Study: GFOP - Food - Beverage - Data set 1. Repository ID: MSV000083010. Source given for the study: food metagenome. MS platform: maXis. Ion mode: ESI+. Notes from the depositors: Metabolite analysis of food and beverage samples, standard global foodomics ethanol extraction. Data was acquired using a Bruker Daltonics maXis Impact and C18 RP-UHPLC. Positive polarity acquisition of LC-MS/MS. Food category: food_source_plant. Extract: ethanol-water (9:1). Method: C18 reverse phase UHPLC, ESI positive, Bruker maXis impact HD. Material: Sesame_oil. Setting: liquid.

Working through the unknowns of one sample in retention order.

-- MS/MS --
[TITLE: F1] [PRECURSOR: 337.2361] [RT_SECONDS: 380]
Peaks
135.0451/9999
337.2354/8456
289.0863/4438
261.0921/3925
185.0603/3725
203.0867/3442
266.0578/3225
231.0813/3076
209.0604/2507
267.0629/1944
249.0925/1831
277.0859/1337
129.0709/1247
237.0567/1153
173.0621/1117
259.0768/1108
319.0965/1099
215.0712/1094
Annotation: Ion formula probably C18H34NaO4+. A better scan would help confirm this. Much of the strong signal is not assigned to this ion.

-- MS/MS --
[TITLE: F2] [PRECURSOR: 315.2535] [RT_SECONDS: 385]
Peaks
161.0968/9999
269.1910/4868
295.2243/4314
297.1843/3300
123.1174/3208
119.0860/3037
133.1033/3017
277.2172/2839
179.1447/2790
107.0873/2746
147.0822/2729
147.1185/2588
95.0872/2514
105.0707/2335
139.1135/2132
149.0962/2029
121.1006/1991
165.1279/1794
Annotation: Ion formula probably C18H35O4+.
Peak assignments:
  95.0872: C7H11+
  105.0707: C8H9+
  107.0873: C8H11+
  119.0860: C9H11+
  123.1174: C9H15+
  139.1135: C9H15O+
  147.0822: C10H11O+
  147.1185: C11H15+
  149.0962: C10H13O+
  161.0968: C11H13O+
  165.1279: C11H17O+

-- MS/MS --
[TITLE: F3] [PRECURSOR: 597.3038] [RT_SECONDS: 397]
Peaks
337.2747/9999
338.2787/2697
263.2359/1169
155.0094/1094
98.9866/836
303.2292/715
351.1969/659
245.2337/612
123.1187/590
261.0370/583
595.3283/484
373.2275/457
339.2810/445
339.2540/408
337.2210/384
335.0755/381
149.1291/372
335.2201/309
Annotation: A weak lead: LPI 18:2, C27H49O12P, [M+H]+. A better scan would help confirm this.
Peak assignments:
  123.1187: C9H15+
  337.2747: C21H37O3+
  339.2540: C20H35O4+
  351.1969: C16H32O6P+

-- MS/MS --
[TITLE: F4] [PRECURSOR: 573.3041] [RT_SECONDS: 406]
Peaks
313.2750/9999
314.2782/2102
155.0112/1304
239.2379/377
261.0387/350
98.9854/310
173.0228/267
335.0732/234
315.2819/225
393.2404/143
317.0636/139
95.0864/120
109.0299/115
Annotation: Likely the lipid LPI 16:0 (C25H49O12P, [M+H]+).
Peak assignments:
  155.0112: C3H8O5P+
  313.2750: C19H37O3+

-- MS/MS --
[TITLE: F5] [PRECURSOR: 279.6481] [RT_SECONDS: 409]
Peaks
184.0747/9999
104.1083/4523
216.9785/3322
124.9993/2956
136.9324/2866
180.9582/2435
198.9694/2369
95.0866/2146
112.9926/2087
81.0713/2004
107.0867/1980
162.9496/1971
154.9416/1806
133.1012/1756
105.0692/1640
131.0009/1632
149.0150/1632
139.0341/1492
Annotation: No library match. No formula scored well.

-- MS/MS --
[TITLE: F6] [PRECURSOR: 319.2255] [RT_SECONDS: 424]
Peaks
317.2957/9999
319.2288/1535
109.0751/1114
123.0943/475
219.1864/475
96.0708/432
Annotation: Ion formula probably C20H31O3+. A better scan would help confirm this. Much of the strong signal is not assigned to this ion.

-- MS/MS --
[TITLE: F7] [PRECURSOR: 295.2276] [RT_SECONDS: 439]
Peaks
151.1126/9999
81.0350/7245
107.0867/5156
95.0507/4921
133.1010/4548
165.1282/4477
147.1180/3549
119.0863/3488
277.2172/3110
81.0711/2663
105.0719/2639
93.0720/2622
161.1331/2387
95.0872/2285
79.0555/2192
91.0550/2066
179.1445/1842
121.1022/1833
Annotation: Likely the lipid FA 18:3;O (C18H30O3, [M+H]+).
Peak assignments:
  79.0555: C6H7+
  81.0350: C5H5O+
  81.0711: C6H9+
  91.0550: C7H7+
  95.0507: C6H7O+
  95.0872: C7H11+
  107.0867: C8H11+
  119.0863: C9H11+
  121.1022: C9H13+
  133.1010: C10H13+
  147.1180: C11H15+
  151.1126: C10H15O+
  161.1331: C12H17+
  165.1282: C11H17O+
  179.1445: C12H19O+
  277.2172: C18H29O2+

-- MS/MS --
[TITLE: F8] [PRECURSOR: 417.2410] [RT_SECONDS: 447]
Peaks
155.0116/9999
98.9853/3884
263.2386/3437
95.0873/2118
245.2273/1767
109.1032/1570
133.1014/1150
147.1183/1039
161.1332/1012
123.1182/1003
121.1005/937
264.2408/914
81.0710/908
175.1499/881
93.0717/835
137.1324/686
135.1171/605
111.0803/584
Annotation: Ion formula probably C21H38O6P+.
Candidates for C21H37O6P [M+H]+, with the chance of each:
  CPA(18:2(9Z,12Z)/0:0), CCCCCC=CCC=CCCCCCCCC(=O)OCC1COP(=O)(O)O1: 0.43
  other: 0.57
Peak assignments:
  81.0710: C6H9+
  98.9853: H4O4P+
  111.0803: C7H11O+
  123.1182: C9H15+
  133.1014: C10H13+
  135.1171: C10H15+
  137.1324: C10H17+
  147.1183: C11H15+
  155.0116: C3H8O5P+
  161.1332: C12H17+
  175.1499: C13H19+
  245.2273: C18H29+
  263.2386: C18H31O+
